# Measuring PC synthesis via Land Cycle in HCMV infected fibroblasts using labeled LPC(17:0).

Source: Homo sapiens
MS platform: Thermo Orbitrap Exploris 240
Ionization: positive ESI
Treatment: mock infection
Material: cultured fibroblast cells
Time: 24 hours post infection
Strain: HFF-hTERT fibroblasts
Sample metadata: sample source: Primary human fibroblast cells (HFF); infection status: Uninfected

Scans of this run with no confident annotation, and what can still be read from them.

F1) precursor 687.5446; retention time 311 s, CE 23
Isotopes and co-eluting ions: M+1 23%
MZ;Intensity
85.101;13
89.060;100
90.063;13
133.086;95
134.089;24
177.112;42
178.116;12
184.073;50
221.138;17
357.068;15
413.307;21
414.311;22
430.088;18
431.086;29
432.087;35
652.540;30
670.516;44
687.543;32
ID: No formula scored well. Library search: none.

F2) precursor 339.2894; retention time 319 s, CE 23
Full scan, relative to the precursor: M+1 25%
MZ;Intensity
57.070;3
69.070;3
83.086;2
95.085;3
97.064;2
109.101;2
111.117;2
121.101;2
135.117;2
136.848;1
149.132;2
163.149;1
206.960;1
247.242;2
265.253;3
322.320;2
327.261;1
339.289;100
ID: C21H39O3+; most likely C21H40O4 as [M+H-H2O]+. No structure assigned. Confidence 0.75.
Peaks:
  m/z 57.070 C4H9+
  m/z 69.070 C5H9+
  m/z 83.086 C6H11+
  m/z 95.085 C7H11+
  m/z 97.064 C6H9O+
  m/z 109.101 C8H13+
  m/z 111.117 C8H15+
  m/z 121.101 C9H13+
  m/z 135.117 C10H15+
  m/z 149.132 C11H17+ (C10H22O3 lost)
  m/z 163.149 C12H19+ (C9H20O3 lost)
  m/z 247.242 C18H31+ (C3H8O3 lost)
  m/z 339.289 C21H39O3+ (precursor)

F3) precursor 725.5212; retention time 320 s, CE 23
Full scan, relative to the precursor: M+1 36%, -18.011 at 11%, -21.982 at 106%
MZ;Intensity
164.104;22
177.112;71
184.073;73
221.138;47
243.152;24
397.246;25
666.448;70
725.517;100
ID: Best ion formula, uncertain: C38H75N2NaO7P+. Another ion of the same compound would help confirm this. Confidence 0.70.
Peaks:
  m/z 164.104 C8H15NNaO+
  m/z 666.448 C35H66NNaO7P+ (C3H9N lost)
  m/z 725.517 C38H75N2NaO7P+ (precursor)

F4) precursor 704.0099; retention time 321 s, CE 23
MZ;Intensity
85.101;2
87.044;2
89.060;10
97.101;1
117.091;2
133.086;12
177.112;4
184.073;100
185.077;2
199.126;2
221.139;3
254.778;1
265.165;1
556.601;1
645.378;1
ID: No formula scored well. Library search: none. The spectrum may be mixed.

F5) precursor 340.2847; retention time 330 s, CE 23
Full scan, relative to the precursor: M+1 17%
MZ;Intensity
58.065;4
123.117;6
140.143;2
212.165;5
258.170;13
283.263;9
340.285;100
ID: Best ion formula, uncertain: C20H38NO3+. Confidence 0.77.
Chance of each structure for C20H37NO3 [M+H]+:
  (2,2,6,6-tetramethylpiperidin-4-yl) 10-oxoundecanoate, CC(=O)CCCCCCCCC(=O)OC1CC(C)(C)NC(C)(C)C1, p=0.10
  CCCCCCCCCC(=O)C(=O)OC1CC(C)(C)NC(C)(C)C1 (in silico), p=0.04
  other, p=0.86
Peaks:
  m/z 58.065 C3H8N+
  m/z 123.117 C9H15+
  m/z 140.143 C9H18N+
  m/z 212.165 C12H22NO2+ (C8H16O lost)
  m/z 283.263 C18H35O2+ (C2H3NO lost)
  m/z 340.285 C20H38NO3+ (precursor)

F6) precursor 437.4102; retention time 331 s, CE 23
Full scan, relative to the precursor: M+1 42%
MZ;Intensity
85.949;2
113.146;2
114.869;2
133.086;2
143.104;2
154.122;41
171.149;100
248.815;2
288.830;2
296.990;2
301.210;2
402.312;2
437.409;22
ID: Best ion formula, uncertain: C27H53N2O2+. Confidence 0.64.
Peaks:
  m/z 154.122 C9H16NO+
  m/z 171.149 C9H19N2O+
  m/z 437.409 C27H53N2O2+ (precursor)

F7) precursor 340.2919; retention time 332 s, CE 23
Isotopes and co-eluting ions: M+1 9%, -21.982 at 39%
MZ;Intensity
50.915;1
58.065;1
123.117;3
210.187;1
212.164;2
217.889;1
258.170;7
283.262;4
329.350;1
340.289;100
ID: Best ion formula, uncertain: C21H39O3+. The selected precursor is its M+1 isotope peak.

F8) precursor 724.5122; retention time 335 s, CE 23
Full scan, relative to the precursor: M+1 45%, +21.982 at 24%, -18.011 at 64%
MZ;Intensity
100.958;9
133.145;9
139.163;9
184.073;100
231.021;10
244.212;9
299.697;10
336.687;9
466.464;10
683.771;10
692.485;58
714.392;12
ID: Losses from the precursor: CH4O to 692.485. Candidate ion formulas, none certain: C37H75NO10P+ (43% of fragment height). Under C37H75NO10P+: fragment formulas: 692.485 C36H71NO9P+, 231.021 C12H8O3P+, 184.073 C5H15NO4P+. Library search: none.

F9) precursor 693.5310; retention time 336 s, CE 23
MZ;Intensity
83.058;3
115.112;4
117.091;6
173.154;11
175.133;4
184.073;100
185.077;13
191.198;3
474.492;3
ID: No formula scored well. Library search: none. The spectrum may be mixed.

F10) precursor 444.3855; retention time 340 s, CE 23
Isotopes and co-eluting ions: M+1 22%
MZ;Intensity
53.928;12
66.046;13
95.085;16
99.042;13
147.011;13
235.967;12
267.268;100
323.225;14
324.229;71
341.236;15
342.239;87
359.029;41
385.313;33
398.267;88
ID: Losses from the precursor: C3H9N to 385.313. No formula scored well. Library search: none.

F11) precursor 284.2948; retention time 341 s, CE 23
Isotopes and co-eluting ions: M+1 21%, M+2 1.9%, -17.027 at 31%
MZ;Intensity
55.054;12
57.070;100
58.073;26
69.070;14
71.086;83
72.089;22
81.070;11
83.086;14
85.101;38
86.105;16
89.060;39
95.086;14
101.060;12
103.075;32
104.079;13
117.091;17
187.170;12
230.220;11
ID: Best ion formula, uncertain: C18H38NO+. Confidence 0.85.
Peaks:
  m/z 55.054 C4H7+
  m/z 57.070 C4H9+
  m/z 69.070 C5H9+
  m/z 71.086 C5H11+
  m/z 81.070 C6H9+
  m/z 83.086 C6H11+
  m/z 85.101 C6H13+ (C12H25NO lost)
  m/z 95.086 C7H11+ (C11H27NO lost)

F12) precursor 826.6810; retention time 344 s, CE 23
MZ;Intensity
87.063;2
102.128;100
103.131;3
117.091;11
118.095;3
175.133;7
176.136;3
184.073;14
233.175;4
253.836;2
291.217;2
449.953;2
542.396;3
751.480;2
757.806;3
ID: No formula scored well. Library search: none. The spectrum may be mixed.

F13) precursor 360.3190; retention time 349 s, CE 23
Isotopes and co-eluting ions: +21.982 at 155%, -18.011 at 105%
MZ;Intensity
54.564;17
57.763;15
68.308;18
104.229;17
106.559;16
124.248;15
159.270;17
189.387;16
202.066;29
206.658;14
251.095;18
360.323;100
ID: Best ion formula, uncertain: C21H43O4+. The selected precursor is its M+1 isotope peak.

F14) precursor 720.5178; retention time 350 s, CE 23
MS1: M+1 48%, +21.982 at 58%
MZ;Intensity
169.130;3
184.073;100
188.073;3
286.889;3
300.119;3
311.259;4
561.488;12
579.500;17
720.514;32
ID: Best ion formula, uncertain: C38H75NO9P+. Class: Glycerophospholipids. Confidence 0.88.
Peaks:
  m/z 184.073 C5H15NO4P+
  m/z 561.488 C36H65O4+ (C2H10NO5P lost)
  m/z 720.514 C38H75NO9P+ (precursor)

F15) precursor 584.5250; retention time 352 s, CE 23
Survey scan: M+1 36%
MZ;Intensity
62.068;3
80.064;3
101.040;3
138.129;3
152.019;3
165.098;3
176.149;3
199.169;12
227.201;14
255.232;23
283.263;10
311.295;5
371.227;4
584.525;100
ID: Candidate ion formulas, none certain: C35H70NO5+ (56% of fragment height). Under C35H70NO5+: peaks explained: 311.295 C20H39O2+, 283.263 C18H35O2+, 255.232 C16H31O2+, 227.201 C14H27O2+, 199.169 C12H23O2+. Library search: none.
